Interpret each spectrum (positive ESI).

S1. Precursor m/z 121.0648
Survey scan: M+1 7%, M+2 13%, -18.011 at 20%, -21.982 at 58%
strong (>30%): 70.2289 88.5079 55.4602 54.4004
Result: Ion formula probably C8H9O+. May be an in-source fragment. Some main peaks are unassigned, so the spectrum may be mixed. Elutes at 7.0 min. CE 30.

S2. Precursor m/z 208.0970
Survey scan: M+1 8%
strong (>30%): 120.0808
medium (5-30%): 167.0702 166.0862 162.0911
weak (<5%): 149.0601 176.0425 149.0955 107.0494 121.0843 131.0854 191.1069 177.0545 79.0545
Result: [M+H]+ of C11H13NO3, probably N-acetylphenylalanine, CC(=O)NC(Cc1ccccc1)C(=O)O. Likely class: Carboxylic acids and derivatives. Confidence 0.74. Elutes at 7.0 min. CE 30.
Peak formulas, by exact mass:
120.0808 C8H10N+ phenylalanine immonium
149.0601 C9H9O2+
162.0911 C10H12NO+
166.0862 C9H12NO2+
167.0702 C9H11O3+
Structure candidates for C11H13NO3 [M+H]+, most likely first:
N-acetylphenylalanine, CC(=O)NC(Cc1ccccc1)C(=O)O 0.74
none of these 0.26

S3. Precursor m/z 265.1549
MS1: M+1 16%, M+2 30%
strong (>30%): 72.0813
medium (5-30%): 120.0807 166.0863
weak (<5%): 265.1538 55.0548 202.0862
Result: [M+H]+ of C14H20N2O3; a weak lead is Valylphenylalanine, CC(C)C(N)C(=O)NC(Cc1ccccc1)C(=O)O or something close to it. Confidence 0.51. Elutes at 6.9 min. CE 30.
Peak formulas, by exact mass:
55.0548 C4H7+
72.0813 C4H10N+
120.0807 C8H10N+
166.0863 C9H12NO2+
265.1538 C14H21N2O3+ precursor
Structure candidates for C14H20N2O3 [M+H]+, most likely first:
Valylphenylalanine, CC(C)C(N)C(=O)NC(Cc1ccccc1)C(=O)O 0.51
none of these 0.49

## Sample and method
Mass spectrometer: Thermo Scientific Q Exactive Plus
